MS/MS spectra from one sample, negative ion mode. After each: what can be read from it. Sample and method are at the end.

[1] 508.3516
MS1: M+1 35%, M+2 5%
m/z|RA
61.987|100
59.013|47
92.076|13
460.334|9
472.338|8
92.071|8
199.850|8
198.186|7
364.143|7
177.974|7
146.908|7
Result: Unassigned. Retention 10.6 min. CE 24.

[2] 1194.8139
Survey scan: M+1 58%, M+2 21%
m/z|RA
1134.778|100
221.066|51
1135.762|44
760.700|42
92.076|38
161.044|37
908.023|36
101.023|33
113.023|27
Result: Ion formula C62H116NO20-; adduct and structure open. A better scan would help confirm this. Retention 10.7 min. CE 24.

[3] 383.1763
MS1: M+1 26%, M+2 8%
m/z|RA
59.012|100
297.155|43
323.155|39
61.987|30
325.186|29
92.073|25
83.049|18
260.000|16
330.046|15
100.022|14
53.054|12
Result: Mass differences fit C2H4O2 to 323.155. Formula candidates: C17H27N4O4S- 0.15. Retention 10.7 min. CE 24.

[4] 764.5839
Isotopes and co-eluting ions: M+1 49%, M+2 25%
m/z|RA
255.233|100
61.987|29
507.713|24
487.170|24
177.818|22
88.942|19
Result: Tentative composition C41H83NO9P-. A better scan would help confirm this. Estimated probability 0.72. Retention 10.7 min. CE 24.
Assigned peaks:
- 255.233 C16H31O2-

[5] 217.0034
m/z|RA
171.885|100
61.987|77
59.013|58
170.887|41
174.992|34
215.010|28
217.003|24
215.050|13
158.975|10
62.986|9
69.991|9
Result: Mass differences fit C2H2O to 174.992. The spectrum may be mixed. Retention 10.7 min. CE 24.

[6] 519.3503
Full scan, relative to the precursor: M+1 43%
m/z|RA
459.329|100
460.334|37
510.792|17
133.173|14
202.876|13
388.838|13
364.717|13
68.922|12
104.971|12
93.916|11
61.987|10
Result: Mass differences fit C2H4O2 to 459.329. Formula candidates: C34H47O4- 0.12. Retention 10.7 min. CE 24.

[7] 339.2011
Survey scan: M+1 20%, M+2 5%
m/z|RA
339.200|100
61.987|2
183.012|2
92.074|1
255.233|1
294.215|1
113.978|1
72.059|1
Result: Tentative composition C19H31O3S-. Retention 10.7 min. CE 24.

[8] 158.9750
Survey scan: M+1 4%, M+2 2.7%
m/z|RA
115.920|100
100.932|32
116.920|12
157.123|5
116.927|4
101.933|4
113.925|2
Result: Likely inorganic or metal-containing ion. Estimated probability 0.80. Retention 10.7 min. CE 24.

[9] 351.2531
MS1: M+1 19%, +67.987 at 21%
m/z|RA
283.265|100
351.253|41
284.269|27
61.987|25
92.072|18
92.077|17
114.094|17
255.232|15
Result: Tentative composition C19H36NaO4-. This ion alone may not settle the call. Estimated probability 0.85. Retention 10.7 min. CE 24.
Assigned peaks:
- 351.253 C19H36NaO4- (precursor)
- 283.265 C18H35O2- (CHNaO2 lost)
- 255.232 C16H31O2- (C3H5NaO2 lost)

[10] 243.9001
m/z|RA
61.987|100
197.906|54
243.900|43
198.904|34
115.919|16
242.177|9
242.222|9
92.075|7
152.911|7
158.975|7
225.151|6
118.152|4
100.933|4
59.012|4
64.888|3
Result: Likely inorganic or metal-containing ion. Estimated probability 0.80. Retention 10.7 min. CE 24.

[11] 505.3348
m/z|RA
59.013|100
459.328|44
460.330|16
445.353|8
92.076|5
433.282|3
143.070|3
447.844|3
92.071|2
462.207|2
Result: Mass differences fit CH2O2 to 459.328. The spectrum may be mixed. Retention 10.7 min. CE 24.

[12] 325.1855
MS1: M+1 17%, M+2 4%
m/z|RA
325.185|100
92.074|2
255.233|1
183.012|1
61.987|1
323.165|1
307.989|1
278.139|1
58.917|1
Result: Ion formula C18H29O3S-; adduct and structure open. A better scan would help confirm this. Retention 10.7 min. CE 24.

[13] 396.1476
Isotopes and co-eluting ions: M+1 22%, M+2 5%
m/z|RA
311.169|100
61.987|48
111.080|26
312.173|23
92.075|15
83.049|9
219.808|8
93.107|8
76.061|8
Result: Formula candidates: C21H23N3O3P- 0.08. Retention 10.7 min. CE 24.

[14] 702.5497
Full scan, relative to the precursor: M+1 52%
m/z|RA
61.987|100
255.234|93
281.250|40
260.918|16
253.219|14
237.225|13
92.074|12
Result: Tentative composition C39H77NO7P-. Estimated probability 0.83. Retention 10.7 min. CE 24.
Assigned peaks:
- 281.250 C18H33O2-
- 255.234 C16H31O2-
- 253.219 C16H29O2-

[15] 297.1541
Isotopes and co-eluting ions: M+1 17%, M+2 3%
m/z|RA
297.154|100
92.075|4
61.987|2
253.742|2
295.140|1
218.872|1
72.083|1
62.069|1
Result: Ion formula C16H25O3S-; adduct and structure open. A better scan would help confirm this. Retention 10.8 min. CE 24.

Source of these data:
Source: Homo sapiens
Acquired on: Thermo Q Exactive Orbitrap
Preparation in this study: Cells extracted with cold methanol (2e6 cells/mL), 30 min at -20C, clarified by centrifugation. Reversed-phase UPLC HSS T3, Q Exactive Orbitrap, top10 DDA, positive and negative modes; LipidSearch.
Sample: genotype: IFITM3 overexpression; material: cultured cells; strain: K562; chromatography: Reversed phase; ACQUITY UPLC HSS T3 (150 x 2.1mm,1.8um); group: K562 Oe-IFITM3
Data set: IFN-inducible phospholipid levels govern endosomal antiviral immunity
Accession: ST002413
